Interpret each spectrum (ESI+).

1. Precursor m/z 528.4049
78.911 7
78.925 12
78.930 5
79.055 7 C6H7+
81.070 9 C6H9+
93.034 5 C6H5O+
93.070 9 C7H9+
95.086 10 C7H11+
105.070 14 C8H9+
107.049 19 C7H7O+
107.086 7 C8H11+
108.055 5
109.065 10 C7H9O+
119.086 7 C9H11+
121.065 16 C8H9O+
123.081 35 C8H11O+
131.086 6 C10H11+
137.095 6
143.085 9 C11H11+
147.080 6 C10H11O+
149.060 38 C9H9O2+
151.075 8
157.101 8 C12H13+
165.091 36 C10H13O2+
167.085 6
171.116 7
173.116 5
193.884 5
231.138 100 C15H19O2+
238.076 5
315.678 9
315.714 18
333.312 6
528.405 8 precursor
Annotation: Tentative composition C33H54NO4+. Estimated probability 0.78. tR 7.2 min.

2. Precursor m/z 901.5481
78.931 7
91.953 5
315.702 7
315.739 11
385.928 4
475.250 9
501.230 5
517.223 7
519.238 17
535.236 14 C32H31N4O4+
536.242 23 C29H34N3O7+
545.215 16 C30H31N3O7+•
562.221 5 C35H32NO6+
563.228 9 C33H31N4O5+
579.261 8 C34H35N4O5+
605.240 32 C35H33N4O6+
622.244 6
623.250 100 C35H35N4O7+
751.573 4 C52H71N4+
901.545 62 precursor
Annotation: Likely formula C55H72N4O7 ([M+H]+, ion C55H73N4O7+). Likely class: Tetrapyrroles and derivatives. Estimated probability 0.89. tR 7.4 min.
Candidates for C55H72N4O7 [M+H]+, with the chance of each: C=CC1=C(C)C2=NC1=CC1=NC(=C(CC)C1=CO)C=c1[nH]c3c(c1C)C(=O)C(O)(C(=O)OC)C=3C1=NC(=C2)C(C)C1CCC(=O)OCC=C(C)CCCC(C)CCCC(C)CCCC(C)C, p=45%; C=CC1=C(C)C2=NC1=CC1=NC(=CC3=NC4=C(C5=NC(=C2)C(C)C5CCC(=O)OCC=C(C)CCCC(C)CCCC(C)CCCC(C)C)C2(C(=O)OC)OOC2(O)C4=C3C)C(CC)=C1C, p=4%; other, p=51%

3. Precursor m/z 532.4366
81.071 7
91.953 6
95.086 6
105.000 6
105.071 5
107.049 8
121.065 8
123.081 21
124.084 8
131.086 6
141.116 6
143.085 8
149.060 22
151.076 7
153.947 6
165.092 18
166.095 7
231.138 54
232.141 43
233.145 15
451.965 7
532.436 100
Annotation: Small ions: 143.085 C11H11+, 131.086 C10H11+, 105.071 C8H9+, 95.086 C7H11+, 81.071 C6H9+. No formula scored well. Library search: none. tR 7.4 min.

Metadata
Source: Rivularia
Instrument: Q Exactive
Method: metabolomics LC-MS/MS, positive mode, Q Exactive
Project: Native Metabolomics Protease Inhibitor Screening of Cyanobacteria Extracts
Keywords: Functional Metabolomics, Native Metabolomics, LC-MS/MS, Protease Inhibitor
Accession: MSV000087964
